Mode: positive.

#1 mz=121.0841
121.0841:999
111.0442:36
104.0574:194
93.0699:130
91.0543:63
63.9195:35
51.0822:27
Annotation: Tentative composition C8H10N+. What was isolated is the M+1 isotope of that ion. Elutes at 434 s.

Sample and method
Sample origin: Homo sapiens
Run details: method: LC-MS/MS positive, data-dependent MS2 setting IE0; material: plasma
Title: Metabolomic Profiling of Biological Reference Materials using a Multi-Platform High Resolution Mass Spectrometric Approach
